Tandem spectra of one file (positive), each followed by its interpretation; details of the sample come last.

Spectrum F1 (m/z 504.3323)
strong (>30%): 504.333 [C29H46NO6+ precursor]
medium (5-30%): 404.280 [C24H38NO4+] 386.270 [C24H36NO3+] 368.260
weak (<5%): 405.286 387.273 369.264 324.268 [C23H34N+] 101.060 [C5H9O2+] 83.049 [C5H7O+] 55.055 [C4H7+]
Assignment: Ion C29H46NO6+, likely [M+H]+ of C29H45NO6; structure open. Elutes at 272 s.

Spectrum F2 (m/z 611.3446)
strong (>30%): 293.186 [C16H25N2O3+] 168.102 [C9H14NO2+] 150.092 [C9H12NO+]
medium (5-30%): 275.176 [C16H23N2O2+] 108.081 [C7H10N+]
weak (<5%): 233.165 169.105
Assignment: Ion formula probably C33H47N4O7+. Class: Tetrapyrroles and derivatives. This scan alone may not settle the call. Elutes at 270 s.

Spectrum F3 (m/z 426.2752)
strong (>30%): 426.275 [C25H36N3O3+ precursor] 301.191 [C18H25N2O2+]
medium (5-30%): 302.194 300.185 272.152 126.091 [C7H12NO+] 122.096 [C8H12N+] 83.086 [C6H11+]
weak (<5%): 303.171 150.092 134.096 55.055 [C4H7+]
Assignment: Ion formula probably C25H36N3O3+. Elutes at 248 s.

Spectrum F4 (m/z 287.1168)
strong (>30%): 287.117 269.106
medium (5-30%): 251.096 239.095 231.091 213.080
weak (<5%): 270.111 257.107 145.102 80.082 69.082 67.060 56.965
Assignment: Likely metal adduct ion. Elutes at 270 s.

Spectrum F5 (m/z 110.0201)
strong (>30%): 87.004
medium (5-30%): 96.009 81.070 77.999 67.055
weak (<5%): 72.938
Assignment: No annotation. Elutes at 293 s.

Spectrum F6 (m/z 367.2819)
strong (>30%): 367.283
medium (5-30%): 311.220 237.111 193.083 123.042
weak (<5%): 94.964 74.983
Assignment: Ion formula probably C20H40NaO4+. Elutes at 257 s.

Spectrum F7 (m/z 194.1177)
strong (>30%): 194.118 [C11H16NO2+ precursor] 135.044 [C8H7O2+ loss of C3H9N]
medium (5-30%): 84.960 58.066 [C3H8N+]
weak (<5%): 189.044 162.064 153.055 136.047 107.049 [C7H7O+ loss of C4H9NO]
Assignment: The ion is C11H16NO2+. This scan alone may not settle the call. Elutes at 310 s.
Chance of each structure for C11H16NO2 [M]+: 0.47 (4-carboxyphenyl)methyl-trimethylazanium, C[N+](C)(C)Cc1ccc(C(=O)O)cc1 | 0.04 (3-carboxyphenyl)methyl-trimethylazanium, C[N+](C)(C)Cc1cccc(C(=O)O)c1 | 0.49 none of these

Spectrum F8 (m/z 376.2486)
strong (>30%): 376.249 [C22H34NO4+ precursor]
medium (5-30%): 290.212 [C18H28NO2+ loss of C4H6O2] 272.201 [C18H26NO+] 87.044 [C4H7O2+]
weak (<5%): 358.200
Assignment: Ion formula probably C22H34NO4+. Elutes at 248 s.

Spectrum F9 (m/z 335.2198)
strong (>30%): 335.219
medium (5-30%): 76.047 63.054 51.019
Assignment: Ion formula probably C18H32NaO4+. This scan alone may not settle the call. Elutes at 305 s.

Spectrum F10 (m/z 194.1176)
strong (>30%): 194.118 [C11H16NO2+ precursor] 135.044 [C8H7O2+ loss of C3H9N]
medium (5-30%): 189.044 84.960 58.066 [C3H8N+]
weak (<5%): 171.033 107.049 [C7H7O+ loss of C4H9NO] 81.070 56.965
Assignment: Tentatively (4-carboxyphenyl)methyl-trimethylazanium, C[N+](C)(C)Cc1ccc(C(=O)O)cc1 (C11H16NO2, [M]+). Elutes at 249 s.
Chance of each structure for C11H16NO2 [M]+: 0.55 (4-carboxyphenyl)methyl-trimethylazanium, C[N+](C)(C)Cc1ccc(C(=O)O)cc1 | 0.06 (3-carboxyphenyl)methyl-trimethylazanium, C[N+](C)(C)Cc1cccc(C(=O)O)c1 | 0.39 none of these

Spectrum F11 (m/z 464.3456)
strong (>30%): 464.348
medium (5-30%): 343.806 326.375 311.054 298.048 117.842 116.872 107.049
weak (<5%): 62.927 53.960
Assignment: The ion is C24H47N3NaO4+. Another ion of the same compound would help confirm this. Elutes at 250 s.

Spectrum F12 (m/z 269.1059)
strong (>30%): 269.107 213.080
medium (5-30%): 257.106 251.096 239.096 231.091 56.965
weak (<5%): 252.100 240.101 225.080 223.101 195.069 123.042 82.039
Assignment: Likely metal adduct ion. Elutes at 270 s.

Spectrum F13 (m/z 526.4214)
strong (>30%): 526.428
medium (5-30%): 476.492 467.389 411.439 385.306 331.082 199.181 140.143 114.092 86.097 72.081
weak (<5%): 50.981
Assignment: Low-mass fragments fit 140.143 C9H18N+, 114.092 C6H12NO+, 86.097 C5H12N+, 72.081 C4H10N+. Candidate ion formulas, none certain: C29H56N3O5+ (score 0.48, explains 65%). Elutes at 257 s.

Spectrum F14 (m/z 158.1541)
strong (>30%): 158.154 [C9H20NO+ precursor] 102.091 [C5H12NO+ loss of C4H8]
medium (5-30%): 57.070 [C4H9+]
weak (<5%): 131.085 128.951 125.003 116.107 103.095 90.977
Assignment: Ion C9H20NO+, likely [M+H]+ of C9H19NO; structure open. This scan alone may not settle the call. Elutes at 274 s.
Chance of each structure for C9H19NO [M+H]+: 0.05 3-methyl-N-(2-methylpropyl)butanamide, CC(C)CNC(=O)CC(C)C | 0.05 N-(2-methylpropyl)pentanamide, CCCCC(=O)NCC(C)C | 0.04 N,N-dibutylformamide, CCCCN(C=O)CCCC | 0.86 none of these

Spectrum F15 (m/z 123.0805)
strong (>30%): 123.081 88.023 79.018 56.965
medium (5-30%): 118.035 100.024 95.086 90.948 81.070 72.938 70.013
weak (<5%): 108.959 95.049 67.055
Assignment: Ion C8H11O+, likely [M+H]+ of C8H10O; structure open. Elutes at 292 s.

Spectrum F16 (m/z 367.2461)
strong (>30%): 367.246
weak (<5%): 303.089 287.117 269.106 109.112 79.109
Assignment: The ion is C19H36NaO5+. This scan alone may not settle the call. Elutes at 272 s.

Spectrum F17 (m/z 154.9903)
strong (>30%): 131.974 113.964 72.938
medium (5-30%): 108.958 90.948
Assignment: Likely inorganic or metal-containing ion. Elutes at 280 s.

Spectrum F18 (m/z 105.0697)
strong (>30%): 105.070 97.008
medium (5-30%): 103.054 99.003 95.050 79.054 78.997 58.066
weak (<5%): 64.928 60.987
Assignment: The ion is C8H9+. Elutes at 301 s.

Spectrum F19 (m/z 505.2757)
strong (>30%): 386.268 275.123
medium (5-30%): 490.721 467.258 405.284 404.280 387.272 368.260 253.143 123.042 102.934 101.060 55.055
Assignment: Low-mass fragments fit 101.060 C5H9O2+, 55.055 C4H7+. Elutes at 271 s.

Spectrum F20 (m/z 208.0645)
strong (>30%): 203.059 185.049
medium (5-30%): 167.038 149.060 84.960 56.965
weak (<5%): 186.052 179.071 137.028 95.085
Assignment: Reads as calcium adduct ion (CaC9H14NO2+). Elutes at 272 s.

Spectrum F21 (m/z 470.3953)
strong (>30%): 470.396 [C26H52N3O4+ precursor] 298.238 [C17H32NO3+]
medium (5-30%): 453.371 156.139 [C9H18NO+]
weak (<5%): 466.195 398.745 371.189 369.307 281.170 182.220 84.905 81.070 [C6H9+] 79.109
Assignment: Ion formula probably C26H52N3O4+. Elutes at 273 s.

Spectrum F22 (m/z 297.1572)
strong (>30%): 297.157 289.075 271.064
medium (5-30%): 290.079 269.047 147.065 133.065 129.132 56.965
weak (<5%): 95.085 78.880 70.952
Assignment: Reads as magnesium adduct ion (MgC9H27N3O4S+). Elutes at 263 s.

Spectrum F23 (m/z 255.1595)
strong (>30%): 195.138 [C12H19O2+ loss of C2H4O2]
medium (5-30%): 250.939 232.928 204.934 196.142 191.143 [C13H19O+ loss of CH2O2 + H2O] 167.143 [C11H19O+ loss of C3H4O3] 151.149 [C11H19+] 149.133 [C11H17+] 139.076 [C8H11O2+] 137.095 109.102 [C8H13+] 95.085 [C7H11+] 57.070 [C4H9+]
Assignment: Ion C14H23O4+, likely [M+H]+ of C14H22O4; structure open. Elutes at 282 s.

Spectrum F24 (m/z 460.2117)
strong (>30%): 396.199 144.081 [C10H10N+] 133.065 [C9H9O+]
medium (5-30%): 442.201 [C28H28NO4+ loss of H2O] 414.207 [C27H28NO3+ loss of CH2O2] 397.198 286.942 265.122 [C18H17O2+] 232.114 197.078 145.065 [C10H9O+] 98.971
Assignment: Ion formula probably C28H30NO5+. Elutes at 274 s.

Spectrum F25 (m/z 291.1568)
strong (>30%): 291.157 [C15H24NaO4+ precursor]
medium (5-30%): 273.185 217.973 181.173 150.873 135.081 [C9H11O+] 133.064 123.081 [C8H11O+] 109.065 [C7H9O+] 107.086 [C8H11+] 95.086 [C7H11+] 89.898 81.070 [C6H9+] 68.085
Assignment: The ion is C15H24NaO4+. Another ion of the same compound would help confirm this. Elutes at 296 s.

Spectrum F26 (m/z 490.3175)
strong (>30%): 490.318 [C28H44NO6+ precursor]
medium (5-30%): 404.280 [C24H38NO4+ loss of C4H6O2] 386.269 [C24H36NO3+] 368.259 [C24H34NO2+] 214.116
weak (<5%): 200.119
Assignment: Ion formula probably C28H44NO6+. This scan alone may not settle the call. Elutes at 269 s.

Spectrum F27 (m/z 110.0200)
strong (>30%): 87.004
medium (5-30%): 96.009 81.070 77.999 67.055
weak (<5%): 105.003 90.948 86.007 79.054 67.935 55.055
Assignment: Unknown. Elutes at 263 s.

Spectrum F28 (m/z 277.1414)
strong (>30%): 277.142 [C14H22NaO4+ precursor]
medium (5-30%): 137.060 [C8H9O2+] 135.117 [C10H15+] 121.101 [C9H13+] 107.086 [C8H11+] 93.070 [C7H9+]
weak (<5%): 259.174 199.088 149.133 [C11H17+] 109.101 [C8H13+] 106.085 105.070 [C8H9+] 95.086 [C7H11+] 81.070 [C6H9+]
Assignment: Ion C14H22NaO4+, likely [M+Na]+ of C14H22O4; structure open. Another ion of the same compound would help confirm this. Elutes at 283 s.

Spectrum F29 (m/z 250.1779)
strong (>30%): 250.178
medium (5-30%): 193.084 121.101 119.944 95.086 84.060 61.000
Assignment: The ion is C13H25NNaO2+. Another ion of the same compound would help confirm this. Elutes at 277 s.

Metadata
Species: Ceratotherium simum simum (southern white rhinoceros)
Acquired on: Q Exactive
Run details: material: feces; setting: zoo; extract: methanol-water (1:1); health: healthy; latitude and longitude as deposited: 32.88 N, 117.23 W; method: C18 reverse phase, positive ESI, Q Exactive; sex: female
Data set: SD Zoo - Rhino fecal samples 2019
Repository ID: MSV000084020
